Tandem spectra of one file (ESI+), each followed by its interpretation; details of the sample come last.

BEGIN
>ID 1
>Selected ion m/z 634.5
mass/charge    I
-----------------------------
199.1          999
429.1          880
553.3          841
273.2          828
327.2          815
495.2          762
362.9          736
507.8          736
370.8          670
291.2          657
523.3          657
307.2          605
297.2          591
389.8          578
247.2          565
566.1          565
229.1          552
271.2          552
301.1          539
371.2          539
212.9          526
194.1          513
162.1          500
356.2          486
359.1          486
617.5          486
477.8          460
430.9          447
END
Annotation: Best ion formula, uncertain: C38H68NO6+. Elutes at 6.2 min.

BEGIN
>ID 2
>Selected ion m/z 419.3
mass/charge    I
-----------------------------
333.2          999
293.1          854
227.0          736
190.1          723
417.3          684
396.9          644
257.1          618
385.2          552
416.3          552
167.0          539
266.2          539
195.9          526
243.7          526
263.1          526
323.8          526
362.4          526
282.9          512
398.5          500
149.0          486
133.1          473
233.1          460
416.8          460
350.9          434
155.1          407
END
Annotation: Best ion formula, uncertain: C24H44NaO4+. This ion alone may not settle the call. Elutes at 6.4 min.

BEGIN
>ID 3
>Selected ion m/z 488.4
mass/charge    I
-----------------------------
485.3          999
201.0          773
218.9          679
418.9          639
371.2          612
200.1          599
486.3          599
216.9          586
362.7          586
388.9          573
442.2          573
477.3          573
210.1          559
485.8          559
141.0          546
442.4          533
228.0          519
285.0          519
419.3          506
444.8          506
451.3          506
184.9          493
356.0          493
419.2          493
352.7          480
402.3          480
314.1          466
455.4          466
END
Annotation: Best ion formula, uncertain: C30H50NO4+. Elutes at 9.8 min.

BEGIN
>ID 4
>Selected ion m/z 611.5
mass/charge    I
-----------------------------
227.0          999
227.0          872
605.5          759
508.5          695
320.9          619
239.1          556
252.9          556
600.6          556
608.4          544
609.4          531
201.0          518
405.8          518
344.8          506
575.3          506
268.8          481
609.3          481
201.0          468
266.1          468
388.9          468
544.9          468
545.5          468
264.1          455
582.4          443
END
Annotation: Best ion formula, uncertain: C39H63O5+. A better scan would help confirm this. Elutes at 10.4 min.

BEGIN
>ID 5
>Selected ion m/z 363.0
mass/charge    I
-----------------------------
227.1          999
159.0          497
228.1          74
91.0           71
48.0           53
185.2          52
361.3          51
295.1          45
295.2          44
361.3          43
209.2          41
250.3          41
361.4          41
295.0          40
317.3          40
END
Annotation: Reads as inorganic or metal-containing ion. A better scan would help confirm this. Elutes at 11.2 min.

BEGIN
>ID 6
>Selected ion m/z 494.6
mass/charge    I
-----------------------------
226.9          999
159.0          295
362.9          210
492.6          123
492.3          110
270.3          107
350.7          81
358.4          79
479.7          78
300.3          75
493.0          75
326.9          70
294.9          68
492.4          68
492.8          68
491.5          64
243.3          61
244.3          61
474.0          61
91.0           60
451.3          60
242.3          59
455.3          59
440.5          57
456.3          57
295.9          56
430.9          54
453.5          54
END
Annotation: Reads as inorganic or metal-containing ion. A better scan would help confirm this. Elutes at 11.5 min.

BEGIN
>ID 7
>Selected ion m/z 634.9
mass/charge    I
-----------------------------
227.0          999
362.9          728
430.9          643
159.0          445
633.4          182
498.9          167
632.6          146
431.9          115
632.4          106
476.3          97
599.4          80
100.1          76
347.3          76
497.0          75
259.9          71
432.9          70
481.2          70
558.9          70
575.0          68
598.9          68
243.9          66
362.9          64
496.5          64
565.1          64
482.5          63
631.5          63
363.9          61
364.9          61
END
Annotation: Reads as inorganic or metal-containing ion. Elutes at 11.6 min.

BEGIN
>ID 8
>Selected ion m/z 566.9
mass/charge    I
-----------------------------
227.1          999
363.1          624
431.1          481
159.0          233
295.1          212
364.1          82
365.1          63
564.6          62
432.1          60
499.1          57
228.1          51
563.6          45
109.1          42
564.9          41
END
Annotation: Reads as inorganic or metal-containing ion. A better scan would help confirm this. Elutes at 11.7 min.

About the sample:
Organism: Cyanobacteria
Mass spectrometer: maXis
Study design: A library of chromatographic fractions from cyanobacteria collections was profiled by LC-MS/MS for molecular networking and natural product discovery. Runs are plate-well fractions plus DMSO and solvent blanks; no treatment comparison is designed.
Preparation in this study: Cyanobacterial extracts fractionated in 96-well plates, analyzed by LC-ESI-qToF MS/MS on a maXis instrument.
Method: LC-ESI-qToF MS/MS, maXis
Dataset: Cyanobacteria
MassIVE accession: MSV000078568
